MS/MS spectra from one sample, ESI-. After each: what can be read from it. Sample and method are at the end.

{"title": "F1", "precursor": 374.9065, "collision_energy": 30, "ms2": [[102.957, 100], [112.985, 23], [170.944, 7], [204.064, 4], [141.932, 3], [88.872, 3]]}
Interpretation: Reads as salt cluster ion (C5H5O10ClNa5-). Estimated probability 0.97. The spectrum may be mixed. Observed at 5.8 min.

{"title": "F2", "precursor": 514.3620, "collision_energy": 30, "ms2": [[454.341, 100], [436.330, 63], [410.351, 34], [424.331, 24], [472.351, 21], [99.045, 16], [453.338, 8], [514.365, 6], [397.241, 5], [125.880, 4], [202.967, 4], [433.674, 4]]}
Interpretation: Ion formula probably C32H49O5-. What was isolated is the M+1 isotope of that ion. Observed at 5.7 min.

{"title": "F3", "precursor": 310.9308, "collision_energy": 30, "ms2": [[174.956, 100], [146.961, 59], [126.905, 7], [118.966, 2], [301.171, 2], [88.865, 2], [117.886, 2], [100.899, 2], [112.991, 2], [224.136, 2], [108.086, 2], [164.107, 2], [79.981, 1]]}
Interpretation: Likely inorganic or metal-containing ion. Estimated probability 0.80. The spectrum may be mixed. Observed at 5.8 min.

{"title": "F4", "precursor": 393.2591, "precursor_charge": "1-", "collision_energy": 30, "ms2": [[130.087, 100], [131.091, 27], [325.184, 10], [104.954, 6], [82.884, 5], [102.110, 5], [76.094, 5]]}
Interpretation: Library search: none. Formula candidates: C22H37N2O2S- 0.32. Observed at 5.7 min.

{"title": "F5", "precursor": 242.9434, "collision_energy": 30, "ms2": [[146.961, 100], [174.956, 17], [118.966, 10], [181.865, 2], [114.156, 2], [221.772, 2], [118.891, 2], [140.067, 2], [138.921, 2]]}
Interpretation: Likely inorganic or metal-containing ion. A better scan would help confirm this. Estimated probability 0.78. Observed at 5.8 min.

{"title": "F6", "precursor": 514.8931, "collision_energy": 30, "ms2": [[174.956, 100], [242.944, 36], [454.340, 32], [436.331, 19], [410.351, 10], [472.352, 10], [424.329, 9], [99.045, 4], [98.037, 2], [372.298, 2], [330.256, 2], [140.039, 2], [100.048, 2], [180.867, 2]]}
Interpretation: Likely inorganic or metal-containing ion. Estimated probability 0.80. The spectrum may be mixed. Observed at 5.7 min.

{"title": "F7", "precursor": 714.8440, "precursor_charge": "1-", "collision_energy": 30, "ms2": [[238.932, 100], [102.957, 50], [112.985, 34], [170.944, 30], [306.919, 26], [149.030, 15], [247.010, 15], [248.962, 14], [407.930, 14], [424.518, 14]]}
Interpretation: Reads as salt cluster ion (C10H10O20ClNa10-). Estimated probability 0.77. Observed at 5.6 min.

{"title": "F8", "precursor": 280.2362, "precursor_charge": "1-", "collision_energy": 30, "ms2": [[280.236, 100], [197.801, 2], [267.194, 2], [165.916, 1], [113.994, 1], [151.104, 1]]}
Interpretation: The ion is C18H31O2-. What was isolated is the M+1 isotope of that ion. Observed at 5.8 min.

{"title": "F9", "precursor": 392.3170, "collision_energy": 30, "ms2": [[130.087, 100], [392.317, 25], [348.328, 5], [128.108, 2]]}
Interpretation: Likely the lipid FA 18:2 amide of leucine (C24H43NO3, [M-H]-). Estimated probability 0.78. Observed at 5.7 min.
Peaks: 392.317: precursor | 348.328: C23H42NO- (CO2 lost) | 130.087: C6H12NO2-

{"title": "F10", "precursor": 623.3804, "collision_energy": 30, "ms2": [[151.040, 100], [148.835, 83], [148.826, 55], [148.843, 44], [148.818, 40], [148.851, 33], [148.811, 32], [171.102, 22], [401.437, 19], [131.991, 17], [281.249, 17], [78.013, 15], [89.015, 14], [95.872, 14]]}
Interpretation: Ion formula probably C34H55O10-. A better scan would help confirm this. Some main peaks are unassigned, so the spectrum may be mixed. The spectrum may be mixed. Observed at 5.8 min.

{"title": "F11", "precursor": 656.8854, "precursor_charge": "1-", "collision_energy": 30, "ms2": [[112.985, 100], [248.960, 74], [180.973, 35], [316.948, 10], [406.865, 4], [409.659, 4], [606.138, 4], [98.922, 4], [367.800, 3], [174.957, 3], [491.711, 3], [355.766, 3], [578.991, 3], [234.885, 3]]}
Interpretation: Likely inorganic or metal-containing ion. Estimated probability 0.80. Observed at 5.7 min.

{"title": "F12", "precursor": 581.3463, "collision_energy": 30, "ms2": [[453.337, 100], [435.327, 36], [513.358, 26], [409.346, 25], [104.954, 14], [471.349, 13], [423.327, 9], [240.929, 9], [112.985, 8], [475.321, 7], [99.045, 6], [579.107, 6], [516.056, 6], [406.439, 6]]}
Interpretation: Ion formula probably C33H50NaO7-. This ion alone may not settle the call. Estimated probability 0.81. Observed at 5.7 min.
Peaks: 471.349: C30H47O4- | 112.985: C2H2NaO4- | 99.045: C5H7O2-

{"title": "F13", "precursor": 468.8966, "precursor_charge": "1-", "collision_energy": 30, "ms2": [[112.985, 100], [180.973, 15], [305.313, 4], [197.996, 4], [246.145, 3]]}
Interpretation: Likely inorganic or metal-containing ion. Estimated probability 0.65. Observed at 5.8 min.

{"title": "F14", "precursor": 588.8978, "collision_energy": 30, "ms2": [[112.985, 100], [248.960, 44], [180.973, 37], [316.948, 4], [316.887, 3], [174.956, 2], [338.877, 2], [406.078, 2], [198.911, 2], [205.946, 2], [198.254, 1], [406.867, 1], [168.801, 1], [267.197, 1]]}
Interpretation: Likely inorganic or metal-containing ion. Estimated probability 0.80. Observed at 5.7 min.

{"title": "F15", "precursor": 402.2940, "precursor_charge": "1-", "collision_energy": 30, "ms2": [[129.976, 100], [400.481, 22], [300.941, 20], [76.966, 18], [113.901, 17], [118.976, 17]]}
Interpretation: Ion formula probably C22H41O6-. What was isolated is the M+1 isotope of that ion. Observed at 5.6 min.

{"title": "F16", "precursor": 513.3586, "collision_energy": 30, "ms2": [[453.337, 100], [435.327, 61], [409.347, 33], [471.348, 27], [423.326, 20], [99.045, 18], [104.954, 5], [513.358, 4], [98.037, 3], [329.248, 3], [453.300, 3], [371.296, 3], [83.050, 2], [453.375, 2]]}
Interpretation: Ion formula probably C32H49O5-. Estimated probability 0.83. Observed at 5.8 min.
Peaks: 513.358: precursor | 471.348: C30H47O4- (C2H2O lost) | 453.337: C30H45O3- (C2H4O2 lost) | 435.327: C30H43O2- (C2H6O3 lost) | 423.326: C29H43O2- (C3H6O3 lost) | 409.347: C29H45O- | 99.045: C5H7O2-

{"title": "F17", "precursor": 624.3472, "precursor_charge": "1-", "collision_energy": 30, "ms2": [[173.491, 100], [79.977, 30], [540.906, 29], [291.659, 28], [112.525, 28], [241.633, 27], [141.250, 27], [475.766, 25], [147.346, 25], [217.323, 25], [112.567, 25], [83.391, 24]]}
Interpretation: Ion formula probably C33H51O11-. What was isolated is the M+1 isotope of that ion. Observed at 5.8 min.

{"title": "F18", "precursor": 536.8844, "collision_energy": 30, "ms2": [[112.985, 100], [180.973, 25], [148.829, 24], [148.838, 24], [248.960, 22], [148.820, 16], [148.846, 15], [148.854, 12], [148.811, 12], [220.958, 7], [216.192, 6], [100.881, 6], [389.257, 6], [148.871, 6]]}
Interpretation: Likely inorganic or metal-containing ion. Estimated probability 0.80. Observed at 5.7 min.

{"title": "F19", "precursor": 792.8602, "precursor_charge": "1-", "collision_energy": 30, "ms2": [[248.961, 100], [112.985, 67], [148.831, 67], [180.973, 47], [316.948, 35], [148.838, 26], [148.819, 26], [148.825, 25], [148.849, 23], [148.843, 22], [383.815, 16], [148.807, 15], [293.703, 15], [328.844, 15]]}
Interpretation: Reads as salt cluster ion (C12O12F18Na5-). Estimated probability 0.67. Observed at 5.6 min.

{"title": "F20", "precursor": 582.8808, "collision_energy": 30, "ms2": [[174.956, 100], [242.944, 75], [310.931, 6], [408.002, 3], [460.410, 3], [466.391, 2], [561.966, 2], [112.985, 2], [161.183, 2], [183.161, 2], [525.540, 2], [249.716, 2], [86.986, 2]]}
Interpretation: Likely inorganic or metal-containing ion. Estimated probability 0.80. Observed at 5.6 min.

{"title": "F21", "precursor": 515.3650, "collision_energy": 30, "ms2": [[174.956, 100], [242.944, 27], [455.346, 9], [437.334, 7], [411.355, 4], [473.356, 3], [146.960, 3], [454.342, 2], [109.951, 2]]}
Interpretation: Ion formula probably C32H49O5-. What was isolated is the M+2 isotope of that ion. The spectrum may be mixed. Observed at 5.8 min.

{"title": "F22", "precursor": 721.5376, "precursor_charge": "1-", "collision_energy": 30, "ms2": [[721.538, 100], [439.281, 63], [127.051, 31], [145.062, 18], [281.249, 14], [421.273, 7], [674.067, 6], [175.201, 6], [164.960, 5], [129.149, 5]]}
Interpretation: Ion formula probably C41H73N2O8-. Estimated probability 0.64. Observed at 5.8 min.
Peaks: 721.538: precursor | 439.281: C23H39N2O6- | 421.273: C23H37N2O5- | 281.249: C18H33O2- | 145.062: C5H9N2O3- | 127.051: C5H7N2O2-

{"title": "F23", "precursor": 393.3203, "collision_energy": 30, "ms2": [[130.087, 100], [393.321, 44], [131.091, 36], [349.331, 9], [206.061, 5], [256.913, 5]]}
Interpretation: Likely the lipid FA 18:2 amide of leucine (C24H43NO3, [M-H]-). What was isolated is the M+1 isotope of that ion. Estimated probability 0.73. The spectrum may be mixed. Observed at 5.7 min.

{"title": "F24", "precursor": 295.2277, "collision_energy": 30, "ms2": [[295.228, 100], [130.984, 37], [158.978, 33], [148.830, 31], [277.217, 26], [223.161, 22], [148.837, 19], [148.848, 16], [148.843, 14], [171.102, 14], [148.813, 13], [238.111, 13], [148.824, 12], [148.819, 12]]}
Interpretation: The ion is C18H31O3-. May be an in-source fragment. Some main peaks are unassigned, so the spectrum may be mixed. Observed at 5.6 min.

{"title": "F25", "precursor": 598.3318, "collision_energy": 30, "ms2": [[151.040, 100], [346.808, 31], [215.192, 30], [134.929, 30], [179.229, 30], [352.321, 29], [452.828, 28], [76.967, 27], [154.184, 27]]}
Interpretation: Ion formula probably C31H49O11-. What was isolated is the M+1 isotope of that ion. Observed at 5.7 min.

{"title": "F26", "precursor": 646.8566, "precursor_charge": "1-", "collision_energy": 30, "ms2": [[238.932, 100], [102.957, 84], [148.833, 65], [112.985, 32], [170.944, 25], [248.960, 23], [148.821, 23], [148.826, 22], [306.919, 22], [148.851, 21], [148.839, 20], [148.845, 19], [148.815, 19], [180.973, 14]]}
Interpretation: Likely inorganic or metal-containing ion. Estimated probability 0.80. Observed at 5.7 min.

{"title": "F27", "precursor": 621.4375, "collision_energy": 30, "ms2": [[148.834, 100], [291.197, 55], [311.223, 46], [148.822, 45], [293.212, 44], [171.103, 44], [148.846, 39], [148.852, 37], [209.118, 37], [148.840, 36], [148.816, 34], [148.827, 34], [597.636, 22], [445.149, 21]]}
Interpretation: Ion formula probably C36H61O8-. Some main peaks are unassigned, so the spectrum may be mixed. Observed at 5.7 min.

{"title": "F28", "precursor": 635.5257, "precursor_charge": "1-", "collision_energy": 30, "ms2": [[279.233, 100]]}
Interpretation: Ion formula probably C39H71O6-. A better scan would help confirm this. Estimated probability 0.82. Observed at 5.8 min.
Peaks: 279.233: C18H31O2-

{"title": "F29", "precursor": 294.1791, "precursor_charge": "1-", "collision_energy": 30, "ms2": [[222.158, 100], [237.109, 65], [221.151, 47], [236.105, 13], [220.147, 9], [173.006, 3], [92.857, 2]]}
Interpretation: The ion is C17H25O4-. What was isolated is the M+1 isotope of that ion. Observed at 5.7 min.

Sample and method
Source: Helicoverpa armigera
MS platform: Thermo Fusion Tribrid Orbitrap
Study design: Helicoverpa armigera larvae were fed an artificial diet with or without a recombinant Capsicum annuum protease inhibitor (rCanPI-7). Whole larvae were sampled at early, mid and late response times for lipidomics to study metabolic and lipid adaptation to dietary protease inhibitor stress.
Preparation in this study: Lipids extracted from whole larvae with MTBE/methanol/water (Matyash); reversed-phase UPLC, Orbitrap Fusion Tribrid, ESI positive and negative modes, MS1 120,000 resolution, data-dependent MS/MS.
Sample metadata: time: early response (0.5-6 h); material: whole larvae; method: negative mode; medium: artificial diet; treatment: artificial diet with rCanPI-7 protease inhibitor
Title: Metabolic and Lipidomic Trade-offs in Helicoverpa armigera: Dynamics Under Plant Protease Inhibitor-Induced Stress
